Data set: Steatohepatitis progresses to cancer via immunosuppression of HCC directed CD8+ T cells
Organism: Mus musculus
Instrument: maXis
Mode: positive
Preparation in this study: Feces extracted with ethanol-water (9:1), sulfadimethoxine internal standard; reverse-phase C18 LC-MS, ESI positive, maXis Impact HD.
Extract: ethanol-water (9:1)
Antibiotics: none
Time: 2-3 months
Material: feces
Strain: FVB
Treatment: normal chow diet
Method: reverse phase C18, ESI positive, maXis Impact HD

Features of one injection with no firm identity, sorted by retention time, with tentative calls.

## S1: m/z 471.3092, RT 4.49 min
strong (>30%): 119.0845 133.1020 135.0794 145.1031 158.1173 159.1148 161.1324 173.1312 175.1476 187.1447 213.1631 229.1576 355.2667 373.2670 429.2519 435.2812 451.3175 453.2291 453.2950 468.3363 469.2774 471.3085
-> The ion is C29H43O5+.

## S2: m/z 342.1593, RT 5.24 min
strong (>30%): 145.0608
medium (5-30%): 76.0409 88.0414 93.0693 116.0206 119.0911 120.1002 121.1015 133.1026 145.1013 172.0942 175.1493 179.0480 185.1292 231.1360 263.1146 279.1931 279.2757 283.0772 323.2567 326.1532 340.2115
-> Fragments with one fitting formula: 145.1013 C11H13+, 145.0608 C5H9N2O3+, 121.1015 C9H13+, 93.0693 C7H9+.

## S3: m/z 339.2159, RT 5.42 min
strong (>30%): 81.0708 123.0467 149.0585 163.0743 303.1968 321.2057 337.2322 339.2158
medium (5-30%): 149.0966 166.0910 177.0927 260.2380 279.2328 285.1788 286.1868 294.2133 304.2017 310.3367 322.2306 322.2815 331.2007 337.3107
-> Tentative composition C19H31O5+. Some main peaks are unassigned, so the spectrum may be mixed.

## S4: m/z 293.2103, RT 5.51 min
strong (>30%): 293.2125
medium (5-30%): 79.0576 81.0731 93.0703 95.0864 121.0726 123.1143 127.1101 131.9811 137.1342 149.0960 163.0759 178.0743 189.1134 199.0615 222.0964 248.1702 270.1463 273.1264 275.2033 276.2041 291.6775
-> The ion is C18H29O3+. Some main peaks are unassigned, so the spectrum may be mixed.

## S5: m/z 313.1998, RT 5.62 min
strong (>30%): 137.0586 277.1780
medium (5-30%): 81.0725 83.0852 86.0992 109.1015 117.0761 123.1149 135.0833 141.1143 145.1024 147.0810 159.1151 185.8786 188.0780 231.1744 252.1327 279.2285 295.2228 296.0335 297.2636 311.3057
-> Tentative composition C17H29O5+. Another ion of the same compound would help confirm this.

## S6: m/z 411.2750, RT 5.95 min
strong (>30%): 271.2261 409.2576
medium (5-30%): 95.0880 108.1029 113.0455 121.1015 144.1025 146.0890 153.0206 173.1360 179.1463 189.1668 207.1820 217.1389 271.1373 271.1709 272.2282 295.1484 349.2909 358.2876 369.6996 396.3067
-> Fragments with one fitting formula: 144.1025 C7H14NO2+, 121.1015 C9H13+.

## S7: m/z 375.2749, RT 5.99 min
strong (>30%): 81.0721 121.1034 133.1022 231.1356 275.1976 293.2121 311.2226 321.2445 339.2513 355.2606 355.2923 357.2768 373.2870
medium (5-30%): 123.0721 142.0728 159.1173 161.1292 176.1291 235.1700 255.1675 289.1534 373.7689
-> Precursor loses 3 H2O to 321.2445. Fragments with one fitting formula: 159.1173 C12H15+.

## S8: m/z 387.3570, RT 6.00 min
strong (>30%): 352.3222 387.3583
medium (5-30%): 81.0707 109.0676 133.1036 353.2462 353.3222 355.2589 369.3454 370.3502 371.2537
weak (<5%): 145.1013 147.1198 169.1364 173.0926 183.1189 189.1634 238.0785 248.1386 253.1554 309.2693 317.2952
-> Tentative composition C22H47N2O3+.

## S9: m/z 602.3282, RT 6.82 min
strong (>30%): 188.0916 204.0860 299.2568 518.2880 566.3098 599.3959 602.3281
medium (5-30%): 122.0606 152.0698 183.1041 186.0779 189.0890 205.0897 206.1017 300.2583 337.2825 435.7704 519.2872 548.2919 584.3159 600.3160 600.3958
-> Precursor loses 2 H2O to 566.3098. Fragments with one fitting formula: 122.0606 C7H8NO+.

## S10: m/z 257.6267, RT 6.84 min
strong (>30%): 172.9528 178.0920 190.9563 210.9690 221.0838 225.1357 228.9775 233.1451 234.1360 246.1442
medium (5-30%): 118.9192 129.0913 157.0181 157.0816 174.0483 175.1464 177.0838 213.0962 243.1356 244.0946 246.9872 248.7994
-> Not annotated.

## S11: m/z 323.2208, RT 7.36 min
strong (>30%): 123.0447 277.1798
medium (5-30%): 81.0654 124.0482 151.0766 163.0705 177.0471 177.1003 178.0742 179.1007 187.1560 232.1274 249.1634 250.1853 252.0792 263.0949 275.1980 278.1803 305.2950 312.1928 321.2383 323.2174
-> Tentative composition C19H31O4+.
Fragment ions: 123.0447 C7H7O2+; 277.1798 C17H25O3+ (loss of C2H6O)

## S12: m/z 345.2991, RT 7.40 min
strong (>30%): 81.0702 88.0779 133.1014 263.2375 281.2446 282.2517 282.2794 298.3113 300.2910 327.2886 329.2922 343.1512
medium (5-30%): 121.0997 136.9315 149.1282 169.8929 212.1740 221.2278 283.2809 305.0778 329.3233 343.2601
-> Tentative composition C20H41O4+.

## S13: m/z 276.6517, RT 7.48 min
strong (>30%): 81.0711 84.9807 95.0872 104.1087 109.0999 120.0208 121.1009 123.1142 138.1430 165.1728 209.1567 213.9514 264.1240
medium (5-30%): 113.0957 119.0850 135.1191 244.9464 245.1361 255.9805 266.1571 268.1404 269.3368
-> No confident match or formula.

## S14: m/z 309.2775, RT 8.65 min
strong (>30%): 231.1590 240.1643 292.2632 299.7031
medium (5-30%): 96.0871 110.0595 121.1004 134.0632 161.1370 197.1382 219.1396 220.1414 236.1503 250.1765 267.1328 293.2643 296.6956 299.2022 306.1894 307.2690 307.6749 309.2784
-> Tentative composition C20H37O2+. Some main peaks are unassigned, so the spectrum may be mixed.

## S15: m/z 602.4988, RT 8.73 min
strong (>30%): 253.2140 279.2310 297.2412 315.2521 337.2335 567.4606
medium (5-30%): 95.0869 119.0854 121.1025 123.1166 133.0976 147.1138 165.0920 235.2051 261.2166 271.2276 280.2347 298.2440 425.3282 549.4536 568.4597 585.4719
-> The ion is C34H68NO7+.
Fragment ions: 119.0854 C9H11+; 123.1166 C9H15+; 235.2051 C16H27O+; 271.2276 C16H31O3+; 279.2310 C18H31O2+; 297.2412 C18H33O3+; 315.2521 C18H35O4+; 549.4536 C34H61O5+ (loss of 2 H2O + NH3); 567.4606 C34H63O6+ (loss of H2O + NH3); 568.4597 C33H62NO6+ (loss of CH6O); 585.4719 C34H65O7+ (loss of NH3)

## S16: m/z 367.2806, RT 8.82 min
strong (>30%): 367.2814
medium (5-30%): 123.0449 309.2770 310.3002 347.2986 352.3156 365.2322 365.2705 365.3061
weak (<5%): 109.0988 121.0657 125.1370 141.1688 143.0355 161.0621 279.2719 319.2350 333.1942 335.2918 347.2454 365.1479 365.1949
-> Tentative composition C20H40NaO4+. Another ion of the same compound would help confirm this.

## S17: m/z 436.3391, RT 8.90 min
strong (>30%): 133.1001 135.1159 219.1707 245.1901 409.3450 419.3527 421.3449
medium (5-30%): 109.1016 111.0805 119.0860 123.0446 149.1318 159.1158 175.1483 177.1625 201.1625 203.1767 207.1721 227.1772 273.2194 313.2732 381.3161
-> Tentative composition C26H46NO4+. This scan alone may not settle the call.

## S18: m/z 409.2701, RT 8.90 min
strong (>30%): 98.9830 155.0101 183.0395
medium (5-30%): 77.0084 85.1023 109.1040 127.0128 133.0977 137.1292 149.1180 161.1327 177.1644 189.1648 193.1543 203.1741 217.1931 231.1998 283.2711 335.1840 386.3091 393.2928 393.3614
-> Fragments with one fitting formula: 161.1327 C12H17+, 149.1180 C7H17O3+.

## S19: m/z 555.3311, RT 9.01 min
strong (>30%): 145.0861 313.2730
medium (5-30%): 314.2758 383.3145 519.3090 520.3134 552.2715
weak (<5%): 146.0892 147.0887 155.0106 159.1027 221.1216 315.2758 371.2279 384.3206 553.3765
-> C26H52O10P+; most likely C26H51O10P as [M+H]+. No structure assigned.
Fragment ions: 145.0861 C7H13O3+; 313.2730 C19H37O3+; 383.3145 C23H43O4+; 519.3090 C26H48O8P+ (loss of 2 H2O)

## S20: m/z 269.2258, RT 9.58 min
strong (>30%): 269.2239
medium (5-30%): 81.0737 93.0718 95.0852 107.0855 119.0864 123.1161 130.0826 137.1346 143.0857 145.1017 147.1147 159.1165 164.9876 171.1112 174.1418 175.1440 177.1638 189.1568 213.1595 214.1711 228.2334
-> Fragments with one fitting formula: 159.1165 C12H15+, 145.1017 C11H13+, 143.0857 C11H11+, 123.1161 C9H15+, 107.0855 C8H11+, 95.0852 C7H11+.

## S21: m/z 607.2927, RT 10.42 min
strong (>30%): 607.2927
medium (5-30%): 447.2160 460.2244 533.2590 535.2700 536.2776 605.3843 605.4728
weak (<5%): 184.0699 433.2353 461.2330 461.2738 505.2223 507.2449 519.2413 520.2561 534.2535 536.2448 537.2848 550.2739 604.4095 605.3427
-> Tentative composition C36H39N4O5+. This scan alone may not settle the call.

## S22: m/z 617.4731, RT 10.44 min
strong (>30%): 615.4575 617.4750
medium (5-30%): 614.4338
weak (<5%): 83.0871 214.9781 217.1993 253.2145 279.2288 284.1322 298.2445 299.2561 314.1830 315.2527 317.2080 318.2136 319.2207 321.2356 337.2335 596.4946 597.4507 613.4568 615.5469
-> C36H66NaO6+; most likely C36H66O6 as [M+Na]+. No structure assigned.
